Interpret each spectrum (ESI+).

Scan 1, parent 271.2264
69.0702	24	C5H9+
81.0701	65	C6H9+
85.1013	16	C6H13+
95.0856	69	C7H11+
107.0854	29	C8H11+
109.1011	76	C8H13+
113.0963	25	C7H13O+
119.0856	25	C9H11+
123.1169	28	C9H15+
133.1011	17	C10H13+
145.1012	66	C11H13+
147.0811	100
147.1171	33	C11H15+
148.0866	15
149.1327	16	C11H17+
159.1167	20
173.1335	16	C13H17+ (C3H14O3 lost)
189.1633	22	C14H21+ (C2H10O3 lost)
215.1802	27
217.8161	15
236.1054	16
253.1955	19
Call: Ion formula probably C16H31O3+. Confidence 0.81. RT = 6.4 min

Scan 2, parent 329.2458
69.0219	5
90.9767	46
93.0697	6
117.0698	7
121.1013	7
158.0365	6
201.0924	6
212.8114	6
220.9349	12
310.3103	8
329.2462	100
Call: Small ions: 121.1013 C9H13+, 117.0698 C9H9+, 93.0697 C7H9+. Formula: undetermined. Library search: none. RT = 6.5 min

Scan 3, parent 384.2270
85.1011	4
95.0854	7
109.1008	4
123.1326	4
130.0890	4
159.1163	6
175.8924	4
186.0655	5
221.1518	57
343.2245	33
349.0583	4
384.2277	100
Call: Small ions: 109.1008 C8H13+, 95.0854 C7H11+, 85.1011 C6H13+. Candidate ion formulas, none certain: C18H36NNaO4P+ (score 0.17, explains 68%). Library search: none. RT = 7.2 min

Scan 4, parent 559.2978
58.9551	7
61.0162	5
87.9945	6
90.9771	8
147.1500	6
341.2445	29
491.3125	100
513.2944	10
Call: Mass differences fit CH2O2 to 513.2944. Small ions: 147.1500 C7H19N2O+. Candidate ion formulas, none certain: C28H44N2NaO8+ (score 0.11, explains 83%). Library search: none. RT = 8.2 min

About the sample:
Organism or sample type: Rattus norvegicus
Mass spectrometer: Q Exactive
Preparation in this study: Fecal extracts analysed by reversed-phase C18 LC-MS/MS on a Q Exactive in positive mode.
Run details: setting: normal light-dark cycle; material: feces; treatment: control diet
Dataset: ONR Primary - Rat - fecal
Accession: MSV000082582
